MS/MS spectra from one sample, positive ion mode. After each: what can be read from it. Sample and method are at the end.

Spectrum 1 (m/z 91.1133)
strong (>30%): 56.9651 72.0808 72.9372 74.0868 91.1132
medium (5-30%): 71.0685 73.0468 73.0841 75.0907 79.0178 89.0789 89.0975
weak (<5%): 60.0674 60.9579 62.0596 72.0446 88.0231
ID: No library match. Formula: undetermined. Mass differences fit NH3 to 74.0868. The spectrum may be mixed. Retention 3.3 min. CE 40.

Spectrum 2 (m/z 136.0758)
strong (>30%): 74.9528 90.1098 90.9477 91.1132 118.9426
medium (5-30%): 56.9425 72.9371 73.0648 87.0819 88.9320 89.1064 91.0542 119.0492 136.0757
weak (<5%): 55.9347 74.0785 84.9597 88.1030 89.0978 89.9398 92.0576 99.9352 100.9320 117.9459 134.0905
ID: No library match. Formula: undetermined. By mass alone: 91.0542 C7H7+. The spectrum may be mixed. Retention 3.3 min. CE 40.

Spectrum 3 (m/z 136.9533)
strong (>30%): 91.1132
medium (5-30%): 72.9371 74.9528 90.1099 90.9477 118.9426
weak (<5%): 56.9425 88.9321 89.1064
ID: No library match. Formula: undetermined. The spectrum may be mixed. Retention 3.3 min. CE 40.

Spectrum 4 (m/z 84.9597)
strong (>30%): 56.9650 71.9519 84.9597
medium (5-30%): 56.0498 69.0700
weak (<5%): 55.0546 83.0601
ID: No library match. Formula: undetermined. Mass differences fit CO to 56.9650. The spectrum may be mixed. Retention 3.3 min. CE 40.

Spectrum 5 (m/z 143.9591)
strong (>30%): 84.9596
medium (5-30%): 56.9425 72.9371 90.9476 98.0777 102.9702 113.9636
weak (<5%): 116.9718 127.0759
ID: Reads as inorganic or metal-containing ion. The spectrum may be mixed. Retention 3.3 min. CE 40.

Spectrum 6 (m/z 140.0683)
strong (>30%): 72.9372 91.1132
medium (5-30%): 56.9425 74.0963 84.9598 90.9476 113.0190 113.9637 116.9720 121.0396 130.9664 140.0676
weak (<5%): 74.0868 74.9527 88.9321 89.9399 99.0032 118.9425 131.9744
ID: The ion is C5H11NNaO2+. Another ion of the same compound would help confirm this. Much of the strong signal is not assigned to this ion. The spectrum may be mixed. Retention 3.3 min. CE 40.

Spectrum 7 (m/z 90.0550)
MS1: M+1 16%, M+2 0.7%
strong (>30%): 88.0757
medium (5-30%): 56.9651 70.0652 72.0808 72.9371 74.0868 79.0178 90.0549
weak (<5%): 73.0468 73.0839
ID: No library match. Formula: undetermined. Retention 3.3 min. CE 40.

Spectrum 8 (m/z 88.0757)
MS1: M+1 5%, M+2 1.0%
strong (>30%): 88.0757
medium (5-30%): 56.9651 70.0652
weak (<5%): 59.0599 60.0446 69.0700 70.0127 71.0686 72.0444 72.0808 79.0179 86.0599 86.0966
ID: Ion C4H10NO+, likely [M+H]+ of C4H9NO; structure open. Retention 3.3 min. CE 40.

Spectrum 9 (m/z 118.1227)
strong (>30%): 70.0652 [C4H8N+ (C2H8O lost)] 72.0808 [C4H10N+ (C2H6O lost)] 100.1121 [C6H14N+ (H2O lost)] 118.1226 [C6H16NO+ precursor]
medium (5-30%): 56.9425 58.0654 [C3H8N+ (C3H8O lost)] 59.0732 71.0685 72.0630 72.0719 72.9372 73.0752 73.0842 74.9528 88.9320 90.9477 116.0708
weak (<5%): 56.9651 59.0495 [C3H7O+ (C3H9N lost)] 74.0786 74.0964 [C4H12N+ (C2H4O lost)] 99.0035 99.9354 100.0758 100.9990 101.1153
ID: [M+H]+ of C6H15NO; probably N,N-Diethylethanolamine, CCN(CC)CCO or a near isomer. Class: Organonitrogen compounds. The spectrum may be mixed. Retention 3.3 min. CE 40.
Ranked candidates for C6H15NO [M+H]+: N,N-Diethylethanolamine, CCN(CC)CCO, p=0.40; other, p=0.60

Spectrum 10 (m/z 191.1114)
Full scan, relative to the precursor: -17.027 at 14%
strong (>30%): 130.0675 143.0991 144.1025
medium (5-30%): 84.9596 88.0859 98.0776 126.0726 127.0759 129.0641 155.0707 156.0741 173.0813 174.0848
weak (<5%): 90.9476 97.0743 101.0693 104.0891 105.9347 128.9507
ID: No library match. Formula: undetermined. Mass differences fit NH3 to 174.0848, H2O + NH3 to 156.0741. Retention 3.3 min. CE 40.

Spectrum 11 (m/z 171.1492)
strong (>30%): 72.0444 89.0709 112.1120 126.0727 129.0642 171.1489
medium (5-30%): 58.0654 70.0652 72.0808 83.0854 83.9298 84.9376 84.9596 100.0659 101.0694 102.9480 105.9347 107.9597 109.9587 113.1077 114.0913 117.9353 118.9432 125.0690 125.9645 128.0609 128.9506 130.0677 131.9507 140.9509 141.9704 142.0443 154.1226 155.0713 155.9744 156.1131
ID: Tentative composition C9H19N2O+. Much of the strong signal is not assigned to this ion. The spectrum may be mixed. Retention 3.3 min. CE 40.

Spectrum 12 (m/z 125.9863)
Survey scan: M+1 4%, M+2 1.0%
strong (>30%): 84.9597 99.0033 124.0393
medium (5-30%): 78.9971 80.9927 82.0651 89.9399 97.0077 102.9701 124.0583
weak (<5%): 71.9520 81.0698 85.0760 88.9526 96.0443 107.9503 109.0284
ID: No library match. Formula: undetermined. Retention 3.3 min. CE 40.

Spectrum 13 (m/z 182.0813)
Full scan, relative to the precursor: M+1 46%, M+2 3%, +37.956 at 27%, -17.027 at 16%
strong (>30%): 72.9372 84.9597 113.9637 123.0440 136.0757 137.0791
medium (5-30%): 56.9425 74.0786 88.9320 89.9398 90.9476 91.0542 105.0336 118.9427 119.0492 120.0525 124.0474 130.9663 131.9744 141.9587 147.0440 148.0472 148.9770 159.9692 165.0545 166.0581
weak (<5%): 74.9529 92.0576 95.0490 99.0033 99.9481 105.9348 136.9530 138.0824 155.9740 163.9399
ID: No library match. Formula: undetermined. Mass differences fit NH3 to 165.0545, H2O + NH3 to 147.0440, CH2O2 to 136.0757. By mass alone: 136.0757 C8H10NO+, 123.0440 C7H7O2+, 91.0542 C7H7+. Retention 3.3 min. CE 40.

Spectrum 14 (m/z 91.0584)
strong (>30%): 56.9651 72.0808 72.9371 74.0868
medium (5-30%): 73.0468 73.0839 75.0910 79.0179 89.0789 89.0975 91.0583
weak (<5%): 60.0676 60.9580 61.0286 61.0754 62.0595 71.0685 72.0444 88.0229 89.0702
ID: Tentative composition C3H8NO2+. What was isolated is the M+1 isotope of that ion. The spectrum may be mixed. Retention 3.3 min. CE 40.

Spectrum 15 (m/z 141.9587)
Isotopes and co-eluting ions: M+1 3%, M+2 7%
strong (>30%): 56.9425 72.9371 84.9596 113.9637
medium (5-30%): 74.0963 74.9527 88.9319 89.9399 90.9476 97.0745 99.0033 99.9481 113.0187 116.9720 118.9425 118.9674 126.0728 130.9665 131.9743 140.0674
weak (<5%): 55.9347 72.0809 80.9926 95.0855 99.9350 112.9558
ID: Reads as inorganic or metal-containing ion. Retention 3.3 min. CE 40.

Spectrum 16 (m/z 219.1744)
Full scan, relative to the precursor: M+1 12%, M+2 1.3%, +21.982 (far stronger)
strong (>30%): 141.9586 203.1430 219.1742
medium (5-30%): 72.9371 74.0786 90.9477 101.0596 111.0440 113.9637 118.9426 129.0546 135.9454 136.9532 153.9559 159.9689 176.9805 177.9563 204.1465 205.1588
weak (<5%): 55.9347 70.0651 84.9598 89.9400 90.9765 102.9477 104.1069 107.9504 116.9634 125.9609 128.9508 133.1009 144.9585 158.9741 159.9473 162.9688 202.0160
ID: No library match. Formula: undetermined. By mass alone: 133.1009 C10H13+. Retention 3.3 min. CE 40.

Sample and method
Organism: Caenorhabditis elegans
Run details: extract: Unfractionated; treatment: heat shock; method: positive mode
Dataset: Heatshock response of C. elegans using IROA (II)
